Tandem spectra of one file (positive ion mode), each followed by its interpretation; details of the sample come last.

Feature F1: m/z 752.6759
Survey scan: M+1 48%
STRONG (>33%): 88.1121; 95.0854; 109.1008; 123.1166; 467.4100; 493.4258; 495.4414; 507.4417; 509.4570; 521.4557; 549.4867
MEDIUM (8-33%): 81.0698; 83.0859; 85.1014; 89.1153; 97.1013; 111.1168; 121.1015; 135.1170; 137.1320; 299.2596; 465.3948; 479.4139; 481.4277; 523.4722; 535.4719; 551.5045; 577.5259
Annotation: Ion formula C46H90NO6+; adduct and structure open. It comes off at 20.2 min. Collision energy 30.
Fragment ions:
81.0698 = C6H9+
83.0859 = C6H11+
85.1014 = C6H13+
95.0854 = C7H11+
97.1013 = C7H13+
109.1008 = C8H13+
111.1168 = C8H15+
121.1015 = C9H13+
123.1166 = C9H15+
135.1170 = C10H15+
137.1320 = C10H17+
299.2596 = C21H33N+•
467.4100 = C29H55O4+
495.4414 = C31H59O4+
509.4570 = C32H61O4+
521.4557 = C33H61O4+
523.4722 = C33H63O4+
535.4719 = C34H63O4+
549.4867 = C35H65O4+

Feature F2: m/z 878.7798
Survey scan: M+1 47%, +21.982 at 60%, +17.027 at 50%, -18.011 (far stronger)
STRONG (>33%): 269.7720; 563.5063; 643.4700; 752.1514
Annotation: Tentative composition C54H104NO7+. This scan alone may not settle the call. Much of the strong signal is not assigned to this ion. It comes off at 20.2 min. Collision energy 30.

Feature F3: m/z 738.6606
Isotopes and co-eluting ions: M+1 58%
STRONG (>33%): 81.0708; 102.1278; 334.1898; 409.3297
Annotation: Tentative composition C45H88NO6+. It comes off at 20.2 min. Collision energy 30.
Fragment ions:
102.1278 = C6H16N+
409.3297 = C25H45O4+

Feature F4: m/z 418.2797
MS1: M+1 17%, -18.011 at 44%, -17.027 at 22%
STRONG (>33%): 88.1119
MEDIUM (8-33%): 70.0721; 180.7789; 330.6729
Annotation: Tentative composition C21H40NO7+. This scan alone may not settle the call. It comes off at 20.2 min. Collision energy 30.
Fragment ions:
88.1119 = C5H14N+

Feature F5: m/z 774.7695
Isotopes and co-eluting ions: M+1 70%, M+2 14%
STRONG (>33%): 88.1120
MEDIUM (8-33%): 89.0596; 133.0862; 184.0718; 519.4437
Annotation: Low-mass fragments fit 89.0596 C4H9O2+, 88.1120 C5H14N+. Formula: undetermined. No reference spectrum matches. It comes off at 20.2 min. Collision energy 30.

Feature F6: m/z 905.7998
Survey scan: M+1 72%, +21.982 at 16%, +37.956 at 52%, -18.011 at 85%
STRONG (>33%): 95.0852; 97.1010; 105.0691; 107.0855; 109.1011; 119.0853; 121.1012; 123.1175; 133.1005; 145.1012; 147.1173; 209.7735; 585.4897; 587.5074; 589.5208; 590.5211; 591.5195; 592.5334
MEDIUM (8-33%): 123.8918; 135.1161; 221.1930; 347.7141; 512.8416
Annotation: Tentative composition C56H106NO7+. It comes off at 20.2 min. Collision energy 30.

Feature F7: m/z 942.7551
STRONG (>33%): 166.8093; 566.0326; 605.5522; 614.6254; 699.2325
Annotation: Tentative composition C61H100NO6+. This scan alone may not settle the call. The spectrum may be mixed. It comes off at 20.3 min. Collision energy 30.

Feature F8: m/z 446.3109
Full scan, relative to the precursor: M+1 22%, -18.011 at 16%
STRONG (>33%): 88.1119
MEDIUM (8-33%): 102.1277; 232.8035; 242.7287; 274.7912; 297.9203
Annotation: Tentative formulas, best first: C23H44NO7+, score 0.51. Assuming C23H44NO7+: assigned ions: 102.1277 C6H16N+, 88.1119 C5H14N+. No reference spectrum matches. It comes off at 20.2 min. Collision energy 30.

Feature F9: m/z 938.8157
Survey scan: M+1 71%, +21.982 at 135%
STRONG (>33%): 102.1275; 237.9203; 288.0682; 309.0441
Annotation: Tentative composition C60H108NO6+. This scan alone may not settle the call. It comes off at 20.2 min. Collision energy 30.

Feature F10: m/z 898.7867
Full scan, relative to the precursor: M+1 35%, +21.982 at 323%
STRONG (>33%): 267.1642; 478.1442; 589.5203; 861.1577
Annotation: Tentative composition C57H104NO6+. It comes off at 20.2 min. Collision energy 30.

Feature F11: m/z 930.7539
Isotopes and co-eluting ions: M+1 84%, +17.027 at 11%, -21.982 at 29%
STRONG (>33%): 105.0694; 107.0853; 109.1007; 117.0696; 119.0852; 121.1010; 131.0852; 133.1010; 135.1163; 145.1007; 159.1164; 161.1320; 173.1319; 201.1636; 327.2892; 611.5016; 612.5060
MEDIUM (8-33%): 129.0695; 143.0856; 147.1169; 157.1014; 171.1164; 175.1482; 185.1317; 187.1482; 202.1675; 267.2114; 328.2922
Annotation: Ion formula C60H100NO6+; adduct and structure open. It comes off at 20.2 min. Collision energy 30.
Fragment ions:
105.0694 = C8H9+
107.0853 = C8H11+
109.1007 = C8H13+
117.0696 = C9H9+
119.0852 = C9H11+
121.1010 = C9H13+
129.0695 = C10H9+
131.0852 = C10H11+
133.1010 = C10H13+
135.1163 = C10H15+
143.0856 = C11H11+
145.1007 = C11H13+
147.1169 = C11H15+
157.1014 = C12H13+
159.1164 = C12H15+
161.1320 = C12H17+
171.1164 = C13H15+
173.1319 = C13H17+
175.1482 = C13H19+
185.1317 = C14H17+
187.1482 = C14H19+
201.1636 = C15H21+
327.2892 = C20H39O3+
611.5016 = C40H67O4+

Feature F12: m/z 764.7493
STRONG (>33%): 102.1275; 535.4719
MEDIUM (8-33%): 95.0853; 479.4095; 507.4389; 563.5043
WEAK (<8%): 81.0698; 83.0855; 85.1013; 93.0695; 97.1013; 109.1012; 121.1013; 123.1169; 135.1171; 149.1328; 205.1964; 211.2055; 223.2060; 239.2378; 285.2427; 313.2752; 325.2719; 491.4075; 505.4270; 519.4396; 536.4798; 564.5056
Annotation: Tentative composition C49H98NO4+. The spectrum may be mixed. It comes off at 20.3 min. Collision energy 30.
Fragment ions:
81.0698 = C6H9+
83.0855 = C6H11+
95.0853 = C7H11+
97.1013 = C7H13+
109.1012 = C8H13+
135.1171 = C10H15+
285.2427 = C17H33O3+

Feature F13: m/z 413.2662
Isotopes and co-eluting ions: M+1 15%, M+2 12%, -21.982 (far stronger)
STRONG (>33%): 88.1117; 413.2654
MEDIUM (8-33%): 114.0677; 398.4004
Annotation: Tentative composition C24H38NaO4+. This scan alone may not settle the call. It comes off at 20.2 min. Collision energy 30.

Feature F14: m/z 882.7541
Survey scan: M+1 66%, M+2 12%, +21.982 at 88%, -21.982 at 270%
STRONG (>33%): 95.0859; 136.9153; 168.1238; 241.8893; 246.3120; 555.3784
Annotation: Tentative composition C56H100NO6+. Much of the strong signal is not assigned to this ion. It comes off at 20.2 min. Collision energy 30.

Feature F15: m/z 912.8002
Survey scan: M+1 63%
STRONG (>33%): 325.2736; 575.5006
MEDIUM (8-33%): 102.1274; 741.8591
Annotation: Ion formula C58H106NO6+; adduct and structure open. It comes off at 20.2 min. Collision energy 30.

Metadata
Species: Caenorhabditis elegans
MS platform: Thermo Orbitrap ID-X Tribrid
Method: positive mode lipidomics, C18
Material: whole worms (day 1 adults)
Medium: NGM plates with OP50, 51 mM NaCl
Genotype: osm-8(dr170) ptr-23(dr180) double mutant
Time: day 1 adult
Sample: chromatography: Reversed phase; Thermo Accucore Vanquish C18+ UHPLC (100 x 2.1mm, 1.5um)
Data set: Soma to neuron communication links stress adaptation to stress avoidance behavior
